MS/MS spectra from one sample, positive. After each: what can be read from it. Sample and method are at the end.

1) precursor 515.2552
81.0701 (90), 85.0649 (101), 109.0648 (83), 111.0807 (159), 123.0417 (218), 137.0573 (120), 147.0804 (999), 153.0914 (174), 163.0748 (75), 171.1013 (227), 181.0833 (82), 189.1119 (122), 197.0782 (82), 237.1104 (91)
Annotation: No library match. No confident formula. Small ions: 111.0807 C7H11O+, 109.0648 C7H9O+, 85.0649 C5H9O+, 81.0701 C6H9+. tR 9.2 min.

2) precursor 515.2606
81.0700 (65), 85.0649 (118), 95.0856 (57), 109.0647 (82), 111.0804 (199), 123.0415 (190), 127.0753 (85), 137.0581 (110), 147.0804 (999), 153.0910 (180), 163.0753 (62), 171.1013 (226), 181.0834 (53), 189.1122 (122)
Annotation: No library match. No confident formula. Small ions: 95.0856 C7H11+, 85.0649 C5H9O+, 81.0700 C6H9+. tR 9.2 min.

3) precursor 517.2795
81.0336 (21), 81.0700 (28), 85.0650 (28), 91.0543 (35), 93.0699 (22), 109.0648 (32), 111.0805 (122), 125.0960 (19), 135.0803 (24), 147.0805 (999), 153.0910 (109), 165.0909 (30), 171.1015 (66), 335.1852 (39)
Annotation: Ion C29H41O8+, likely [M+H]+ of C29H40O8; structure open. Estimated probability 0.87. tR 9.2 min.
Assigned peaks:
- 111.0805: C7H11O+
- 147.0805: C10H11O+
- 153.0910: C9H13O2+
- 171.1015: C9H15O3+

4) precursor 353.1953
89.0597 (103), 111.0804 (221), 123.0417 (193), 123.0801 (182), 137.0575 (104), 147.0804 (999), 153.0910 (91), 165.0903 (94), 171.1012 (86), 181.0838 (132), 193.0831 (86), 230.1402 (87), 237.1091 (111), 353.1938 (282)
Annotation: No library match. No confident formula. Small ions: 111.0804 C7H11O+, 89.0597 C4H9O2+. tR 9.2 min.

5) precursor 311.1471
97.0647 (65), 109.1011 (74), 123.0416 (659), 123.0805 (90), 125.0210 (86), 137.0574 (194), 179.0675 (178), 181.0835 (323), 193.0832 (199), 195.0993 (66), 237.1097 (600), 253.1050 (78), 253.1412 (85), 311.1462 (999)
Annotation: Ion C14H24NaO6+, likely [M+Na]+ of C14H24O6; structure open. Estimated probability 0.87. tR 9.2 min.
Assigned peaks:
- 97.0647: C6H9O+
- 109.1011: C8H13+
- 123.0416: C5H8NaO2+ (loss of C9H16O4)
- 123.0805: C8H11O+ (loss of C6H13NaO5)
- 125.0210: C4H6NaO3+ (loss of C10H18O3)
- 137.0574: C6H10NaO2+ (loss of C8H14O4)
- 179.0675: C8H12NaO3+ (loss of C6H12O3)
- 181.0835: C8H14NaO3+ (loss of C6H10O3)
- 193.0832: C9H14NaO3+ (loss of C5H10O3)
- 195.0993: C9H16NaO3+ (loss of C5H8O3)
- 237.1097: C11H18NaO4+ (loss of C3H6O2)
- 253.1050: C11H18NaO5+ (loss of C3H6O)
- 253.1412: C12H22NaO4+ (loss of C2H2O2)
- 311.1462: precursor

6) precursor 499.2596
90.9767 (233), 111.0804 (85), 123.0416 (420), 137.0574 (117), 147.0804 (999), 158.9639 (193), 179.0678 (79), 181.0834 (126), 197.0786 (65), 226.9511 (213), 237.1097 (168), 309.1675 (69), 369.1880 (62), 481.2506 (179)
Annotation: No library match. No confident formula. Losses from the precursor: H2O to 481.2506. Small ions: 111.0804 C7H11O+. tR 9.2 min.

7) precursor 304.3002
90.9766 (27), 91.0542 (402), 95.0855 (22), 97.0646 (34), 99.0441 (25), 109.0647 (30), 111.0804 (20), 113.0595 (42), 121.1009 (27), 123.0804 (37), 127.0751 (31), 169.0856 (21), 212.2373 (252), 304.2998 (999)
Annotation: Composition C21H38N+; not identified further. A better scan would help confirm this. Estimated probability 0.97. tR 9.2 min.
Assigned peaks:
- 91.0542: C7H7+
- 95.0855: C7H11+
- 121.1009: C9H13+ (loss of C12H25N)
- 212.2373: C14H30N+ (loss of C7H8)
- 304.2998: precursor

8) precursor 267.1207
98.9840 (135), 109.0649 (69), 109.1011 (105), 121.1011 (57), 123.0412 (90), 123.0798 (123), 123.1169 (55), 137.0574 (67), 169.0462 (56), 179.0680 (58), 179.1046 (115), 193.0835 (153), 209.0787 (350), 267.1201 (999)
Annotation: Ion C12H20NaO5+, likely [M+Na]+ of C12H20O5; structure open. Estimated probability 0.85. tR 9.3 min.
Assigned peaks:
- 109.0649: C7H9O+ (loss of C5H11NaO4)
- 109.1011: C8H13+ (loss of C4H7NaO5)
- 121.1011: C9H13+ (loss of C3H7NaO5)
- 123.0412: C5H8NaO2+ (loss of C7H12O3)
- 123.0798: C8H11O+ (loss of C4H9NaO4)
- 123.1169: C9H15+ (loss of C3H5NaO5)
- 137.0574: C6H10NaO2+ (loss of C6H10O3)
- 179.0680: C8H12NaO3+ (loss of C4H8O2)
- 179.1046: C9H16NaO2+ (loss of C3H4O3)
- 193.0835: C9H14NaO3+ (loss of C3H6O2)
- 209.0787: C9H14NaO4+ (loss of C3H6O)
- 267.1201: precursor

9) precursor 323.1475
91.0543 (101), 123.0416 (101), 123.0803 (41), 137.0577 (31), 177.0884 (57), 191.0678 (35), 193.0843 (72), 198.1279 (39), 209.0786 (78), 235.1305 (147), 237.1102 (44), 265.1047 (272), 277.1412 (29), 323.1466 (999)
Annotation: Ion C15H24NaO6+, likely [M+Na]+ of C15H24O6; structure open. Estimated probability 0.85. tR 9.3 min.
Assigned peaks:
- 91.0543: C7H7+
- 123.0416: C5H8NaO2+
- 123.0803: C8H11O+
- 137.0577: C6H10NaO2+ (loss of C9H14O4)
- 177.0884: C9H14NaO2+ (loss of C6H10O4)
- 191.0678: C9H12NaO3+ (loss of C6H12O3)
- 193.0843: C9H14NaO3+ (loss of C6H10O3)
- 209.0786: C9H14NaO4+ (loss of C6H10O2)
- 235.1305: C12H20NaO3+ (loss of C3H4O3)
- 237.1102: C11H18NaO4+ (loss of C4H6O2)
- 265.1047: C12H18NaO5+ (loss of C3H6O)
- 277.1412: C14H22NaO4+ (loss of CH2O2)
- 323.1466: precursor

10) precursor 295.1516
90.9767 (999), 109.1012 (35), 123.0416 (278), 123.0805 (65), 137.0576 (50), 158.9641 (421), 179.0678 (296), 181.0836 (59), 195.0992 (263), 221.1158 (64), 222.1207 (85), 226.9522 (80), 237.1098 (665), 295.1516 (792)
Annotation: Ion formula probably C14H24NaO5+. Estimated probability 0.58. tR 9.3 min.
Assigned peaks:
- 123.0416: C5H8NaO2+ (loss of C9H16O3)
- 123.0805: C8H11O+ (loss of C6H13NaO4)
- 137.0576: C6H10NaO2+ (loss of C8H14O3)
- 179.0678: C8H12NaO3+ (loss of C6H12O2)
- 181.0836: C8H14NaO3+ (loss of C6H10O2)
- 195.0992: C9H16NaO3+ (loss of C5H8O2)
- 221.1158: C11H18NaO3+ (loss of C3H6O2)
- 237.1098: C11H18NaO4+ (loss of C3H6O)
- 295.1516: precursor

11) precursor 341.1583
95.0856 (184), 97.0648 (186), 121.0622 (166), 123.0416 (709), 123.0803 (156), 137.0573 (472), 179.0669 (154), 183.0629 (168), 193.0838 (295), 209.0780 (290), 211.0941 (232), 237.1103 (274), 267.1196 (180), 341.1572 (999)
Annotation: Ion C15H26NaO7+, likely [M+Na]+ of C15H26O7; structure open. Estimated probability 0.73. tR 9.3 min.
Assigned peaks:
- 95.0856: C7H11+
- 97.0648: C6H9O+
- 121.0622: C6H10NaO+
- 123.0416: C5H8NaO2+
- 123.0803: C8H11O+
- 137.0573: C6H10NaO2+
- 183.0629: C7H12NaO4+ (loss of C8H14O3)
- 193.0838: C9H14NaO3+ (loss of C6H12O4)
- 209.0780: C9H14NaO4+ (loss of C6H12O3)
- 211.0941: C9H16NaO4+ (loss of C6H10O3)
- 237.1103: C11H18NaO4+ (loss of C4H8O3)
- 267.1196: C12H20NaO5+ (loss of C3H6O2)
- 341.1572: precursor

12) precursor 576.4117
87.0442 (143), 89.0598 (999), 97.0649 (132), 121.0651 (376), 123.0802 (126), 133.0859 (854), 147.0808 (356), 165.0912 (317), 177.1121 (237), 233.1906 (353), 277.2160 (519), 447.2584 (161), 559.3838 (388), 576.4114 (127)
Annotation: Tentatively Anapoe-X-114, CC(C)(C)CC(C)(C)c1ccc(OCCOCCOCCOCCOCCOCCOCCOCCO)cc1 (C30H54O9, [M+NH4]+). Estimated probability 0.51. tR 9.3 min.
Ranked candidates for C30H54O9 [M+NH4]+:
- Anapoe-X-114, CC(C)(C)CC(C)(C)c1ccc(OCCOCCOCCOCCOCCOCCOCCOCCO)cc1, p=0.51
- CCCCCCCCc1ccc(OCCOCCOCCOCCOCCOCCOCCOCCO)cc1, p=0.11
- something else, p=0.38
Assigned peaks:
- 87.0442: C4H7O2+
- 89.0598: C4H9O2+
- 97.0649: C6H9O+
- 121.0651: C8H9O+
- 123.0802: C8H11O+
- 133.0859: C6H13O3+
- 147.0808: C10H11O+
- 165.0912: C10H13O2+
- 177.1121: C8H17O4+
- 233.1906: C16H25O+
- 277.2160: C18H29O2+
- 447.2584: C22H39O9+ (loss of C8H19N)
- 559.3838: C30H55O9+ (loss of NH3)
- 576.4114: precursor

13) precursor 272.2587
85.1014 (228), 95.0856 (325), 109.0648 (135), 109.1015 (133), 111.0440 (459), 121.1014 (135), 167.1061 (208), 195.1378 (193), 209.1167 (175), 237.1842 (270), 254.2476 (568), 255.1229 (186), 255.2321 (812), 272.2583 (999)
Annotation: Composition C16H34NO2+; not identified further. Estimated probability 0.99. tR 9.4 min.
Ranked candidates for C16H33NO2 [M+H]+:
- Myristoyl Ethanolamide, CCCCCCCCCCCCCC(=O)NCCO, p=0.12
- something else, p=0.88
Assigned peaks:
- 85.1014: C6H13+ (loss of C10H21NO2)
- 95.0856: C7H11+ (loss of C9H23NO2)
- 109.0648: C7H9O+ (loss of C9H25NO)
- 109.1015: C8H13+ (loss of C8H21NO2)
- 121.1014: C9H13+ (loss of C7H21NO2)
- 254.2476: C16H32NO+ (loss of H2O)
- 255.2321: C16H31O2+ (loss of NH3)
- 272.2583: precursor

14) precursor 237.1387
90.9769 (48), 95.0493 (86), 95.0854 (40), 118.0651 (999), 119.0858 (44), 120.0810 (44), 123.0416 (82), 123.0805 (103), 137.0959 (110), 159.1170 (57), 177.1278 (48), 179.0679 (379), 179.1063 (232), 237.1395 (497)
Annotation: Ion formula probably C16H17N2+. Estimated probability 0.58. tR 9.4 min.
Ranked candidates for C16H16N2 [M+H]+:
- 1,2-di(1-phenylethylidene)hydrazine, CC(=NN=C(C)c1ccccc1)c1ccccc1, p=0.18
- 1-(2,3-dihydroindol-1-yl)-2,3-dihydroindole, c1ccc2c(c1)CCN2N1CCc2ccccc21, p=0.07
- bis(3-methylbenzylidene)hydrazine, Cc1cccc(C=NN=Cc2cccc(C)c2)c1, p=0.03
- something else, p=0.72
Assigned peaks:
- 95.0854: C7H11+ (loss of C9H6N2)
- 118.0651: C8H8N+ (loss of C8H9N)
- 119.0858: C9H11+ (loss of C7H6N2)
- 120.0810: C8H10N+ (loss of C8H7N)
- 159.1170: C12H15+ (loss of C4H2N2)
- 237.1395: precursor

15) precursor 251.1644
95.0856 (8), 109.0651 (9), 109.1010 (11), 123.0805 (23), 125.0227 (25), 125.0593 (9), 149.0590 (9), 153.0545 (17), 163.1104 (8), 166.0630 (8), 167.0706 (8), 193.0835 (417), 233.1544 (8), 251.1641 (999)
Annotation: Ion C15H23O3+, likely [M+H]+ of C15H22O3; structure open. tR 9.5 min.

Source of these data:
Organism: Escherichia coli
Mass spectrometer: Q Exactive
Preparation in this study: Extracts of bacterial cultures analysed by LC-MS/MS on a Q Exactive for feature-based molecular networking.
Strain: Nissle
Dataset: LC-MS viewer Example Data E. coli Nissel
